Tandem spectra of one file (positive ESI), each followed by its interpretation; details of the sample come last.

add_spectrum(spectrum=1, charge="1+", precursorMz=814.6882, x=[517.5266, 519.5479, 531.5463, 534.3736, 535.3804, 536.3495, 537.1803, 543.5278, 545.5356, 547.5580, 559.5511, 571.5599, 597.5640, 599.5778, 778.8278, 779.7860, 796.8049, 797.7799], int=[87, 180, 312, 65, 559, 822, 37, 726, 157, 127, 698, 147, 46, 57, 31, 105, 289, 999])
Tentative composition C51H92NO6+. Much of the strong signal is not assigned to this ion. Eluted at 25.9 min.

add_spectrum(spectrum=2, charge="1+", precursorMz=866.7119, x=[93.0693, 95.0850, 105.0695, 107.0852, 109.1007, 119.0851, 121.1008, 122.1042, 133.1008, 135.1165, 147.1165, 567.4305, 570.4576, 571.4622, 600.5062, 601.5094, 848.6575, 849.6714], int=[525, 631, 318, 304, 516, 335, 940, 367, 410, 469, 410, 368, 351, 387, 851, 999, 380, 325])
Tentative composition C55H94NO6+. The selected precursor is its M+2 isotope peak. (p = 0.69). Eluted at 26.0 min.

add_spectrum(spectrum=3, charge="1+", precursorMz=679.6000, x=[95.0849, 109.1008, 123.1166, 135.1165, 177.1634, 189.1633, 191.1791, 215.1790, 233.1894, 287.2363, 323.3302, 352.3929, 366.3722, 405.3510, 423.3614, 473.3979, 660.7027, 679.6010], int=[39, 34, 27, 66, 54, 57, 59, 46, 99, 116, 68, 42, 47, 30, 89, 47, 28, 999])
Tentatively CCCCCCCCCCCCCCCC(=O)OC1CCC2(C)C(CCC3(C)C2C(=O)C=C2C4C(C)C(C)CCC4(C)CCC23C)C1(C)C or a related isomer (C46H78O3, [M+H]+). (p = 0.51). Eluted at 26.0 min.
Annotated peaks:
- 95.0849: C7H11+
- 109.1008: C8H13+
- 123.1166: C9H15+
- 135.1165: C10H15+
- 177.1634: C13H21+
- 189.1633: C14H21+
- 191.1791: C14H23+
- 215.1790: C16H23+
- 233.1894: C16H25O+
- 287.2363: C20H31O+
- 323.3302: C22H43O+
- 405.3510: C30H45+
- 423.3614: C30H47O+
- 473.3979: C31H53O3+
- 679.6010: C46H79O3+ (precursor)

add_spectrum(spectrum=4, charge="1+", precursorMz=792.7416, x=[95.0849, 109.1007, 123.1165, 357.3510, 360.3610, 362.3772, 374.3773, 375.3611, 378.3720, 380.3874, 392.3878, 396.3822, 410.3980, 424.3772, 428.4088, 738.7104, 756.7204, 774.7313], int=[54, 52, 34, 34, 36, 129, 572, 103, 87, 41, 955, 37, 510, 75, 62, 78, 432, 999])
A weak lead: Cer 50:2;O4, C50H97NO5, [M+H]+. (p = 0.69). Eluted at 26.1 min.
Annotated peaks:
- 95.0849: C7H11+
- 109.1007: C8H13+
- 362.3772: C25H48N+
- 374.3773: C26H48N+
- 375.3611: C26H47O+
- 378.3720: C25H48NO+
- 380.3874: C25H50NO+
- 392.3878: C26H50NO+
- 410.3980: C26H52NO2+
- 424.3772: C26H50NO3+
- 428.4088: C26H54NO3+
- 738.7104: C50H92NO2+ (loss of 3 H2O)
- 756.7204: C50H94NO3+ (loss of 2 H2O)
- 774.7313: C50H96NO4+ (loss of H2O)

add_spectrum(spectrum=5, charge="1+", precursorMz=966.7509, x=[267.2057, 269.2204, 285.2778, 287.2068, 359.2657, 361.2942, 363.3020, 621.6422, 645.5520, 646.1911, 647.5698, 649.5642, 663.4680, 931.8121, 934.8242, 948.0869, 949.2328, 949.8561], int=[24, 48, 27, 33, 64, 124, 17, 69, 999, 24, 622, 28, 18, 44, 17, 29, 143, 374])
Tentative composition C63H100NO6+. A better scan would help confirm this. Eluted at 26.2 min.

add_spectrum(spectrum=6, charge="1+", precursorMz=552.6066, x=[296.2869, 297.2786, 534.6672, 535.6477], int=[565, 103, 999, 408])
Reads as inorganic or metal-containing ion. (p = 0.80). Eluted at 26.2 min.

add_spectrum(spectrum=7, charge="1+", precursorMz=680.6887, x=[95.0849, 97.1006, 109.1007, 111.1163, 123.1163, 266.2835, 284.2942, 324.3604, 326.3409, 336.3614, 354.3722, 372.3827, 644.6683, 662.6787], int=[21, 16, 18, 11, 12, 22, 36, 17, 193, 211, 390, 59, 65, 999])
Likely the lipid Cer 44:0;O2 (C44H89NO3, [M+H]+). (p = 0.87). Eluted at 26.2 min.
Annotated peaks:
- 326.3409: C21H44NO+
- 336.3614: C23H46N+
- 354.3722: C23H48NO+
- 372.3827: C23H50NO2+
- 644.6683: C44H86NO+ (loss of 2 H2O)
- 662.6787: C44H88NO2+ (loss of H2O)

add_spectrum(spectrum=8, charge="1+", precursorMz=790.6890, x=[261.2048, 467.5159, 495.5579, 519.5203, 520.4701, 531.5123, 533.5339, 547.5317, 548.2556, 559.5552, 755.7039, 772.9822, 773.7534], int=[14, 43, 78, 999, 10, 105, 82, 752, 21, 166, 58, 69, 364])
Ion formula C49H92NO6+; adduct and structure open. A better scan would help confirm this. Eluted at 26.2 min.

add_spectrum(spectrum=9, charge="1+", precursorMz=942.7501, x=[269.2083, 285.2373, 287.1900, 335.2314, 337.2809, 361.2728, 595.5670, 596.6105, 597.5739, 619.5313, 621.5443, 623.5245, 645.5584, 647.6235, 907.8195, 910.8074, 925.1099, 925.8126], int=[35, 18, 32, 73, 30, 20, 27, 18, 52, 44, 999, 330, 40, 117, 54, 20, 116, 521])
Tentative composition C61H100NO6+. Eluted at 26.3 min.
Annotated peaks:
- 621.5443: C39H73O5+
- 623.5245: C38H71O6+
- 645.5584: C45H73O2+

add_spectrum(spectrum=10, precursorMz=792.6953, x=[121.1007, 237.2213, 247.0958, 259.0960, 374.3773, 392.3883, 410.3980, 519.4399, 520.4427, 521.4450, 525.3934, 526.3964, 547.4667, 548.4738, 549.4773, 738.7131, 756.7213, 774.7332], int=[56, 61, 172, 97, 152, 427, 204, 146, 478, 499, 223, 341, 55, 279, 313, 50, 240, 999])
Ion formula C49H92NO6+; adduct and structure open. The selected precursor is its M+2 isotope peak. Eluted at 26.3 min.

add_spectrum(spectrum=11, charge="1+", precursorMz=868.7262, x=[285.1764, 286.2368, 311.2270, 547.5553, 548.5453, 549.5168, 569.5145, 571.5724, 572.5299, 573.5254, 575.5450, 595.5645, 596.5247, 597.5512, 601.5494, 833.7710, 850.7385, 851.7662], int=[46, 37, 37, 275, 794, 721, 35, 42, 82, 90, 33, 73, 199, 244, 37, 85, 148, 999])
Tentative composition C55H96NO6+. The selected precursor is its M+2 isotope peak. Eluted at 26.4 min.

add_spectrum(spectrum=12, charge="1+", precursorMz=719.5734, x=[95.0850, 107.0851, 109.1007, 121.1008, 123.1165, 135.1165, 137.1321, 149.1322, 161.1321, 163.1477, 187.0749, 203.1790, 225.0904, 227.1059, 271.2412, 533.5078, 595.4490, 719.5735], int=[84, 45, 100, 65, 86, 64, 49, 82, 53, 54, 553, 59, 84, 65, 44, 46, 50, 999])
Ion C51H75O2+, likely [M+H]+ of C51H74O2; structure open. Likely class: Prenol lipids. (p = 0.75). Eluted at 26.4 min.
Ranked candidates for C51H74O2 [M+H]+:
- CC(C)=CCCC(C)=CCCC(C)=CCCC(C)=CCCC(C)=CCCC(C)=CCCC(C)=CCCC(C)CCC1=C(C)C(=O)c2ccccc2C1=O, p=29%
- something else, p=71%
Annotated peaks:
- 95.0850: C7H11+
- 107.0851: C8H11+
- 109.1007: C8H13+
- 121.1008: C9H13+
- 123.1165: C9H15+
- 135.1165: C10H15+
- 137.1321: C10H17+
- 149.1322: C11H17+
- 161.1321: C12H17+
- 163.1477: C12H19+
- 187.0749: C12H11O2+
- 203.1790: C15H23+
- 225.0904: C15H13O2+
- 227.1059: C15H15O2+
- 271.2412: C20H31+
- 533.5078: C39H65+
- 595.4490: C42H59O2+
- 719.5735: C51H75O2+ (precursor)

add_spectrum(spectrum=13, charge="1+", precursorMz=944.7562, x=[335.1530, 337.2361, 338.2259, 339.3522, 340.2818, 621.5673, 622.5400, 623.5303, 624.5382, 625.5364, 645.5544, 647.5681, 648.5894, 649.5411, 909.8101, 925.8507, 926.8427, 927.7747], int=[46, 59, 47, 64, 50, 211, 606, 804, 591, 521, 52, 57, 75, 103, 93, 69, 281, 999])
Tentative composition C61H100NO6+. The selected precursor is its M+2 isotope peak. Eluted at 26.4 min.

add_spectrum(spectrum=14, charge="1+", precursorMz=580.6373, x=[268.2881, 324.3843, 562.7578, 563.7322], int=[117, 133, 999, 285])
Reads as inorganic or metal-containing ion. A better scan would help confirm this. (p = 0.78). Eluted at 26.4 min.

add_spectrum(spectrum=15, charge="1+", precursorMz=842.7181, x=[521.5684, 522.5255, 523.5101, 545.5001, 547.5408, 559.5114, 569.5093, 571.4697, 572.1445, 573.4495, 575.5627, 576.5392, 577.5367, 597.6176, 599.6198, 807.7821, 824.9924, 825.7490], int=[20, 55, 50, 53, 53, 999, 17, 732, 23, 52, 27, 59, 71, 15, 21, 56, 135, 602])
Tentative composition C53H96NO6+. A better scan would help confirm this. Eluted at 26.4 min.

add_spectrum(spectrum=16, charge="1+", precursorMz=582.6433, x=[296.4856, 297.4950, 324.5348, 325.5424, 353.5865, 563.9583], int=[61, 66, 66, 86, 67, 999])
Reads as inorganic or metal-containing ion. A better scan would help confirm this. (p = 0.78). Eluted at 26.5 min.

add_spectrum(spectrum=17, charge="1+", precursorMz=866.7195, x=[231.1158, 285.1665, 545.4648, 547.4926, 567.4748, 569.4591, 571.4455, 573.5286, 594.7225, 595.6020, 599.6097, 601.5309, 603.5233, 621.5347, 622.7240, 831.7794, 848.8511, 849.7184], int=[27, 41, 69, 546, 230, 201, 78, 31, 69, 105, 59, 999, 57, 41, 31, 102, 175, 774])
Tentative composition C55H96NO6+. Likely class: Glycerolipids. (p = 0.89). Eluted at 26.5 min.
Annotated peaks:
- 547.4926: C32H67O6+
- 567.4748: C38H63O3+
- 595.6020: C39H79O3+
- 599.6097: C42H79O+
- 601.5309: C43H69O+
- 849.7184: C55H95NO5+•

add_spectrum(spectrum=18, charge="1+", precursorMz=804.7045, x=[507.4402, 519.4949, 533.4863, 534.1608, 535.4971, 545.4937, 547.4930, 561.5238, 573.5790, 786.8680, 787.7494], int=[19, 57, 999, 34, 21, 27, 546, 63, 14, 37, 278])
Ion formula C50H94NO6+; adduct and structure open. A better scan would help confirm this. Much of the strong signal is not assigned to this ion. Eluted at 26.5 min.

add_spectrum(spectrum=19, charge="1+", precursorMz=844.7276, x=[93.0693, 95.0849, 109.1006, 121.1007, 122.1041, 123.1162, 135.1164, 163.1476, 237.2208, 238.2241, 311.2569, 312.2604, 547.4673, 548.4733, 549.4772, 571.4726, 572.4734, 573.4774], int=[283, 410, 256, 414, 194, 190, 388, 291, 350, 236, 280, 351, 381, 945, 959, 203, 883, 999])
Tentative composition C53H96NO6+. The selected precursor is its M+2 isotope peak. Eluted at 26.6 min.

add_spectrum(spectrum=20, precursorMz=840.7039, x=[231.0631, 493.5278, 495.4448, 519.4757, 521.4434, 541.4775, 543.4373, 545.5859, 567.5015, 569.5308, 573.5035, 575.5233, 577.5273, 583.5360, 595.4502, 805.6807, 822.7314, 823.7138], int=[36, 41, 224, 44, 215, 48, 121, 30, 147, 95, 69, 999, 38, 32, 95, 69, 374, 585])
Tentative composition C53H94NO6+. Likely class: Glycerolipids. (p = 0.79). Eluted at 26.6 min.
Annotated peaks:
- 519.4757: C34H63O3+
- 521.4434: C32H59NO4+•
- 543.4373: C35H59O4+
- 567.5015: C38H65NO2+•
- 575.5233: C34H71O6+

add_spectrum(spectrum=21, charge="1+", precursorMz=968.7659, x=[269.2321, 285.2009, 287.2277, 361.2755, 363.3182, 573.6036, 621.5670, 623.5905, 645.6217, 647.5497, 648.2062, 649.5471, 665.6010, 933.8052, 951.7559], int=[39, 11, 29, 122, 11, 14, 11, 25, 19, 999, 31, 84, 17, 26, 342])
Tentative composition C63H102NO6+. Eluted at 26.6 min.

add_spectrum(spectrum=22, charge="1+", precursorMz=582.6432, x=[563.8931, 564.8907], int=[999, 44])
Reads as inorganic or metal-containing ion. A better scan would help confirm this. (p = 0.78). Eluted at 26.6 min.

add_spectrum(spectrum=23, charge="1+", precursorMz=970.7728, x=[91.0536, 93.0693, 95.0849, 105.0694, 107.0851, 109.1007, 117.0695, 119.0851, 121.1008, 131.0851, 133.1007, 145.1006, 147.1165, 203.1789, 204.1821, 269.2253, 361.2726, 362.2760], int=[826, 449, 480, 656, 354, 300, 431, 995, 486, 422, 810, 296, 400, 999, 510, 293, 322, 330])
Tentative composition C63H102NO6+. Eluted at 26.6 min.

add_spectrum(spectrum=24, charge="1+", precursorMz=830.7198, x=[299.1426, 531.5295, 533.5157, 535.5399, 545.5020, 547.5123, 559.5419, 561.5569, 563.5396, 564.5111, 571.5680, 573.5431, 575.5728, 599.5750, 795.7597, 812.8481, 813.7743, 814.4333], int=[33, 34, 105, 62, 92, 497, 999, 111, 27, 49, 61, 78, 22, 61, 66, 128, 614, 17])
Tentative composition C52H96NO6+. Eluted at 26.7 min.

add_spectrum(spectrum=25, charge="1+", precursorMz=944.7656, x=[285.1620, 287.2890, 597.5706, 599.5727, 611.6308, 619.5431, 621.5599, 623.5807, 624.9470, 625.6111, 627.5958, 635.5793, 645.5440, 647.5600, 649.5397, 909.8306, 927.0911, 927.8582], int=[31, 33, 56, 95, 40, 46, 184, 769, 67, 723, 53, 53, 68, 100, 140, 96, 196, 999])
Tentative composition C61H102NO6+. Likely class: Glycerolipids. (p = 0.81). Eluted at 26.7 min.
Annotated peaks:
- 599.5727: C41H75O2+
- 611.6308: C40H83O3+
- 619.5431: C43H71O2+
- 621.5599: C43H73O2+
- 625.6111: C40H81O4+
- 645.5440: C41H73O5+
- 647.5600: C41H75O5+
- 649.5397: C40H73O6+

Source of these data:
Source given for the study: soil microbial community
MS platform: LTQ Orbitrap Velos Pro
Preparation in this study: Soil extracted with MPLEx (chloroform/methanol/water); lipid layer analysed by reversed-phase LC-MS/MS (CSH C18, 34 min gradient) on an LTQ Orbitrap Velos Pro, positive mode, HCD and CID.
Time: 20 min after wet-up
Treatment: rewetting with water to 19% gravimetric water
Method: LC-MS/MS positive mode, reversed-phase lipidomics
Material: arid grassland soil
Study: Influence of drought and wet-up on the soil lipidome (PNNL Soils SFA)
